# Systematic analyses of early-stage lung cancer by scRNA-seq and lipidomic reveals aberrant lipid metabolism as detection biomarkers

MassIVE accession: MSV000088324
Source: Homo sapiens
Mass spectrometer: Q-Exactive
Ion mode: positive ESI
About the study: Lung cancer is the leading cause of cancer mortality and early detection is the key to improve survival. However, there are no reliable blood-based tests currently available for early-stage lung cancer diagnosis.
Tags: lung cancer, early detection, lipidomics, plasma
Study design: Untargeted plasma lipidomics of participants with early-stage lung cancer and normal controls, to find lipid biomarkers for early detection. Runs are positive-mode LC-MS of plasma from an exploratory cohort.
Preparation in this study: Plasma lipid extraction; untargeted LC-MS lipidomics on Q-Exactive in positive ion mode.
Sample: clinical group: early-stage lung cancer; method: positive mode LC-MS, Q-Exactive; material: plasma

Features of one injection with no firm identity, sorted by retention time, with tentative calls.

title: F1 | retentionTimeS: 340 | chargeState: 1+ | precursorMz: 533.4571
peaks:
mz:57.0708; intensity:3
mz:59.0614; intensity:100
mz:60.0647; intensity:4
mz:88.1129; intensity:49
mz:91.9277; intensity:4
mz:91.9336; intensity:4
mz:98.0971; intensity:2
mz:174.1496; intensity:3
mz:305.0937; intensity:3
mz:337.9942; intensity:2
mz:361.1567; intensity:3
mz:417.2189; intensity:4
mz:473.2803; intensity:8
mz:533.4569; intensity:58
Ion formula C32H62NaO4+; adduct and structure open. Another ion of the same compound would help confirm this. Much of the strong signal is not assigned to this ion.

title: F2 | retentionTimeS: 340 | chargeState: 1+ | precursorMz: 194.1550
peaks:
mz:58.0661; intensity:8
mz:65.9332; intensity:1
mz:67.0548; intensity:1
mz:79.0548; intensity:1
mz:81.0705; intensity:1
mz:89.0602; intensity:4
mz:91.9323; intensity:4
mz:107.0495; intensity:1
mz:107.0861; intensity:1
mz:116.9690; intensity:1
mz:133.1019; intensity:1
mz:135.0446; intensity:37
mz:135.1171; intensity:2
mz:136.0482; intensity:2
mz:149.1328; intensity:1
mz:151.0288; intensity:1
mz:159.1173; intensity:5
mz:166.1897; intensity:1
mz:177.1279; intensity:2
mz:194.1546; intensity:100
Ion C12H20NO+, likely [M+H]+ of C12H19NO; structure open.

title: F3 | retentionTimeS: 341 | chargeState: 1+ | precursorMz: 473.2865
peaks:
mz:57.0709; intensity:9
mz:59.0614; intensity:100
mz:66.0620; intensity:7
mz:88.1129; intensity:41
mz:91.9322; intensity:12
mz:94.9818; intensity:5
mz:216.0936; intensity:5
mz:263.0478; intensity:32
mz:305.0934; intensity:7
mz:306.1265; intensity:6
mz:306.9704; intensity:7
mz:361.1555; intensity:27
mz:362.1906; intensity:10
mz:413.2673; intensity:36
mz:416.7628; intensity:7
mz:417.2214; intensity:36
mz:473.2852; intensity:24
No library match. Formula: undetermined. Precursor loses C2H4O2 to 413.2673. Low-mass fragments fit 88.1129 C5H14N+, 59.0614 C2H7N2+, 57.0709 C4H9+.

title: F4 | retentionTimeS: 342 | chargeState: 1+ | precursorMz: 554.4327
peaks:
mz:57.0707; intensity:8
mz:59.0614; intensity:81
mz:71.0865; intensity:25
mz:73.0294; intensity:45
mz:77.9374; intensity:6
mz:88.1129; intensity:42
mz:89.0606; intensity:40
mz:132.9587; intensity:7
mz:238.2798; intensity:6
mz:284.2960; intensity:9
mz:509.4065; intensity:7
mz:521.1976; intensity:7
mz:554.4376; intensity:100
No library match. Ranked ion formulas (unconfirmed): C34H56N3O3+ (score 0.14, explains 81%). Low-mass fragments fit 89.0606 C4H9O2+, 88.1129 C5H14N+, 73.0294 C3H5O2+, 71.0865 C5H11+, 59.0614 C2H7N2+, 57.0707 C4H9+.

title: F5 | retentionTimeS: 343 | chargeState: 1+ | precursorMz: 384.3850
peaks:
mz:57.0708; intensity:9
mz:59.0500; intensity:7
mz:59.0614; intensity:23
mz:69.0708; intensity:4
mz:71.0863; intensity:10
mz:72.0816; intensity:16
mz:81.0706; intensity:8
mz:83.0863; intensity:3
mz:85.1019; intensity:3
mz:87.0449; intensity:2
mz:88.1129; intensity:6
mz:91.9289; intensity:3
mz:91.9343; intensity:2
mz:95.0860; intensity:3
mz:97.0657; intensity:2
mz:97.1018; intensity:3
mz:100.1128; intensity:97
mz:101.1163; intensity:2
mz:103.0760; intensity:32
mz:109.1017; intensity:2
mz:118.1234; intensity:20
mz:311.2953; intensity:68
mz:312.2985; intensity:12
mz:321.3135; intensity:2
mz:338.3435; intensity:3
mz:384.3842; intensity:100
[M+H]+ of C24H49NO2; a weak lead is Diethylaminoethyl stearate, CCCCCCCCCCCCCCCCCC(=O)OCCN(CC)CC or something close to it. Class: Fatty Acyls.
Possible structures for C24H49NO2 [M+H]+ (probability): Diethylaminoethyl stearate, CCCCCCCCCCCCCCCCCC(=O)OCCN(CC)CC 0.59; something else 0.41
Annotated peaks: 384.3842 precursor; 311.2953 C20H39O2+ loss of C4H11N; 118.1234 C6H16NO+; 103.0760 C5H11O2+; 100.1128 C6H14N+; 88.1129 C5H14N+; 81.0706 C6H9+; 72.0816 C4H10N+; 71.0863 C5H11+; 59.0500 C3H7O+; 57.0708 C4H9+

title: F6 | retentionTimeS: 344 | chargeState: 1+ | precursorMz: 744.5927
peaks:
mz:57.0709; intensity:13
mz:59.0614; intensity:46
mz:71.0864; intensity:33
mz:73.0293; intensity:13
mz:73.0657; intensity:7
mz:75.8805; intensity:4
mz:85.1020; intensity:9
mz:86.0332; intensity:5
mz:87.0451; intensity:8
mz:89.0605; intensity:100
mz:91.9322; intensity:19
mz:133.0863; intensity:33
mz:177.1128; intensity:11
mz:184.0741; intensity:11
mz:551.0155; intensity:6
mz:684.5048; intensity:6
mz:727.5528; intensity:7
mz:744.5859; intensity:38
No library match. Formula: undetermined. Low-mass fragments fit 89.0605 C4H9O2+, 87.0451 C4H7O2+, 85.1020 C6H13+, 73.0293 C3H5O2+, 71.0864 C5H11+, 59.0614 C2H7N2+, 57.0709 C4H9+.

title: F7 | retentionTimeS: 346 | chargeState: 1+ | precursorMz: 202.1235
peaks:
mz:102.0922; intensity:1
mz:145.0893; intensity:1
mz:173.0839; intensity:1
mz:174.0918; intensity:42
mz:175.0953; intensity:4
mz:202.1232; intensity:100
Tentatively 6-ethoxy-2,4-dimethylquinoline, CCOc1ccc2nc(C)cc(C)c2c1 (C13H15NO, [M+H]+).
Possible structures for C13H15NO [M+H]+ (probability): 6-ethoxy-2,4-dimethylquinoline, CCOc1ccc2nc(C)cc(C)c2c1 0.66; something else 0.34
Annotated peaks: 202.1232 precursor; 174.0918 C11H12NO+ loss of C2H4

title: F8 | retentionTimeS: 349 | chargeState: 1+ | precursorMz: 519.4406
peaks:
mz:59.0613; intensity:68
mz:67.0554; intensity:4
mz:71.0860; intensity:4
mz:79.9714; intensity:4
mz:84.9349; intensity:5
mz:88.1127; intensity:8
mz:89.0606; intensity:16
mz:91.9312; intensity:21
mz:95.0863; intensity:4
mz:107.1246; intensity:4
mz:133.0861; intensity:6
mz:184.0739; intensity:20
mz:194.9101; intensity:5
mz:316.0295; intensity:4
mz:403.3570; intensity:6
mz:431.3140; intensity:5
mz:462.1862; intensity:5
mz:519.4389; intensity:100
Ion formula C31H60NaO4+; adduct and structure open. Another ion of the same compound would help confirm this.

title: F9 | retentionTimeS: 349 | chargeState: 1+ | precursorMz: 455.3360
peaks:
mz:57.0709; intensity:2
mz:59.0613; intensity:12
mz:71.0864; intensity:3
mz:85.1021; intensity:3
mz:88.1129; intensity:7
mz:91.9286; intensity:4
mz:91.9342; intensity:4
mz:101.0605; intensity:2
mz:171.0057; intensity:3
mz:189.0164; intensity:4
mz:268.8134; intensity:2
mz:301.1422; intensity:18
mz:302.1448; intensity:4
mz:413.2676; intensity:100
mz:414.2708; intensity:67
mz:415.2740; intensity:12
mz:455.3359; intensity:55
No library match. Formula: undetermined. Low-mass fragments fit 88.1129 C5H14N+, 59.0613 C2H7N2+.

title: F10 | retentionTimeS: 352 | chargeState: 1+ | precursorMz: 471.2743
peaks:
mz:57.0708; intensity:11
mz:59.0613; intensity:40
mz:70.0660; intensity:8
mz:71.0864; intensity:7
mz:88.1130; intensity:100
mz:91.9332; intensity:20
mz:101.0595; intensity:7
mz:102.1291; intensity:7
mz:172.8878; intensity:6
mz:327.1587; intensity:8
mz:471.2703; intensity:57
Ion formula C26H40NaO6+; adduct and structure open. A better scan would help confirm this. Much of the strong signal is not assigned to this ion.

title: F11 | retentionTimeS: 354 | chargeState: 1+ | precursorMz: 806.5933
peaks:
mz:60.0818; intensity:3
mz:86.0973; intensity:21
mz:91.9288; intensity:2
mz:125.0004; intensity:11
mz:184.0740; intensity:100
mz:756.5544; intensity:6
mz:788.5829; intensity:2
Tentatively the lipid PC 35:1;O2 (C43H84NO10P, [M+H]+).
Annotated peaks: 756.5544 C42H79NO8P+ loss of CH6O2; 184.0740 C5H15NO4P+; 125.0004 C2H6O4P+; 86.0973 C5H12N+

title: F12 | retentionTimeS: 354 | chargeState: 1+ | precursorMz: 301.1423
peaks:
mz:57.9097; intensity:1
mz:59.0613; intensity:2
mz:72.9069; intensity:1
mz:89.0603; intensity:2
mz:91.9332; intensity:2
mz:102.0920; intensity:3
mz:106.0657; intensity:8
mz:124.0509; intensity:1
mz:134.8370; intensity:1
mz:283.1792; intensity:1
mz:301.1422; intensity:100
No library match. Formula: undetermined. Low-mass fragments fit 106.0657 C7H8N+, 89.0603 C4H9O2+, 59.0613 C2H7N2+.

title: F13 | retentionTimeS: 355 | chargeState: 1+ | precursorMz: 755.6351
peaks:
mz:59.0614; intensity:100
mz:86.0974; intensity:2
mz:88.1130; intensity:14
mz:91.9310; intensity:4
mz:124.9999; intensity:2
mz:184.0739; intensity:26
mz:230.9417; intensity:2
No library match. Formula: undetermined. Low-mass fragments fit 88.1130 C5H14N+, 59.0614 C2H7N2+.

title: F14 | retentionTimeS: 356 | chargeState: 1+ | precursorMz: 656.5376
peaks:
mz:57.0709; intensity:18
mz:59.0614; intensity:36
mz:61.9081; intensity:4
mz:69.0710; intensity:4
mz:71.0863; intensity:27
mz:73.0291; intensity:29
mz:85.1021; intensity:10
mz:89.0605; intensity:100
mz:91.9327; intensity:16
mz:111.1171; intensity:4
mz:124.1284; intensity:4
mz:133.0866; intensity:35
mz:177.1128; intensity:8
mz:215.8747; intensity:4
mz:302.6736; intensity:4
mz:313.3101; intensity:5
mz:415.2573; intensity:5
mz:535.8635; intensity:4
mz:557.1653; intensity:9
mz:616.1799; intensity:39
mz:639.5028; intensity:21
Tentative composition C34H74NO10+. A better scan would help confirm this.
Possible structures for C34H70O10 [M+NH4]+ (probability): CCCCCCCCCCCCCCCCOCCOCCOCCOCCOCCOCCOCCOCCOCCO 0.37; something else 0.63
Annotated peaks: 639.5028 C34H71O10+ loss of NH3; 415.2573 C18H39O10+; 313.3101 C20H41O2+; 111.1171 C8H15+; 85.1021 C6H13+; 73.0291 C3H5O2+; 71.0863 C5H11+; 69.0710 C5H9+; 57.0709 C4H9+

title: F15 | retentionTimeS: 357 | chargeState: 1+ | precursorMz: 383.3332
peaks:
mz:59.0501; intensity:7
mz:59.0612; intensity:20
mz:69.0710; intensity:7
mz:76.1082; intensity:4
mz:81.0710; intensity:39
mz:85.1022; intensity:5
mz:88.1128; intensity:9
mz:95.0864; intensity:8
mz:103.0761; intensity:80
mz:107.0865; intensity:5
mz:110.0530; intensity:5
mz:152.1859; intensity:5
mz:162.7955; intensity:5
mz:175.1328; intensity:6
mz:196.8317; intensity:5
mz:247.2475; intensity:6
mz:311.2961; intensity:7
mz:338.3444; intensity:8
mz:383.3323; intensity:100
Tentative composition C27H43O+. This spectrum alone may not be enough to confirm it.

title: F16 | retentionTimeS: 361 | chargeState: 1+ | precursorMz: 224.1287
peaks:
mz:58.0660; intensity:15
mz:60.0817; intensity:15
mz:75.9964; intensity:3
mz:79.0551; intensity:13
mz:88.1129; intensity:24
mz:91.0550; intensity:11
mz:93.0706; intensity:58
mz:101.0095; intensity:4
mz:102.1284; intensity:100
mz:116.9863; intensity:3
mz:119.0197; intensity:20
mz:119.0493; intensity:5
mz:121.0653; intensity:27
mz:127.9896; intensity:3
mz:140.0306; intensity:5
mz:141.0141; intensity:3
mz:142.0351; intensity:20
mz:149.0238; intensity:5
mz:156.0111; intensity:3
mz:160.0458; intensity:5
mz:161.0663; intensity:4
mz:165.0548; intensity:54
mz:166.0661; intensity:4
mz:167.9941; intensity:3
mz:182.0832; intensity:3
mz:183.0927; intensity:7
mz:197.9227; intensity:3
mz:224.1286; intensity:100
Ion formula C12H18NO3+; adduct and structure open.
Annotated peaks: 224.1286 precursor; 165.0548 C9H9O3+ loss of C3H9N; 121.0653 C8H9O+; 119.0493 C8H7O+; 93.0706 C7H9+; 91.0550 C7H7+; 88.1129 C5H14N+; 79.0551 C6H7+; 60.0817 C3H10N+; 58.0660 C3H8N+

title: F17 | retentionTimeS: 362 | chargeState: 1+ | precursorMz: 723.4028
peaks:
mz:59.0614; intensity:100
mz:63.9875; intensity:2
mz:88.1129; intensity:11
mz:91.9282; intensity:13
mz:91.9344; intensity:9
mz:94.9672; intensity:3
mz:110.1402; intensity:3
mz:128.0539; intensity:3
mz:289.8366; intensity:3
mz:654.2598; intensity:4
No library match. Formula: undetermined. Low-mass fragments fit 88.1129 C5H14N+, 59.0614 C2H7N2+.

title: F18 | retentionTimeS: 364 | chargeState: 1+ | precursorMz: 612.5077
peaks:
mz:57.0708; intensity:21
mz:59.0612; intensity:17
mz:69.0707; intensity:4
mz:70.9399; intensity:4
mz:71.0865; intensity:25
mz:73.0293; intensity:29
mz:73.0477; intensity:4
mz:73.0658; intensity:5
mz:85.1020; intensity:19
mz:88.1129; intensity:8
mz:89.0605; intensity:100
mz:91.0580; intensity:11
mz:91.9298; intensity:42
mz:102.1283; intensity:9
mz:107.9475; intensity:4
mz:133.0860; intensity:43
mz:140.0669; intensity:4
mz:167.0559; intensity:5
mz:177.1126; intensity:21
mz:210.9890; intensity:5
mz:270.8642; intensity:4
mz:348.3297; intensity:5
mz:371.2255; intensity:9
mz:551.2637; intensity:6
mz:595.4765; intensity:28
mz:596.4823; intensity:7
Ion C32H70NO9+, likely [M+NH4]+ of C32H66O9; structure open.
Possible structures for C32H66O9 [M+NH4]+ (probability): CCCCCCCCCCCCCCCCOCCOCCOCCOCCOCCOCCOCCOCCO 0.47; something else 0.53
Annotated peaks: 167.0559 C5H11O6+; 85.1020 C6H13+; 73.0658 C4H9O+; 73.0293 C3H5O2+; 71.0865 C5H11+; 69.0707 C5H9+; 57.0708 C4H9+

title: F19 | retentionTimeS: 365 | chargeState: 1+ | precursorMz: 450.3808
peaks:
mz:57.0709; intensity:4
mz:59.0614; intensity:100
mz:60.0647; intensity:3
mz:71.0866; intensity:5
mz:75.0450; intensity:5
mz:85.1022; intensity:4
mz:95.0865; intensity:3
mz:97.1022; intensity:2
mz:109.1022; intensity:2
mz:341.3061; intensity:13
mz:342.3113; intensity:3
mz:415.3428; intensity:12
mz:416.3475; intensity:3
Tentative composition C24H52NO6+. Much of the strong signal is not assigned to this ion.
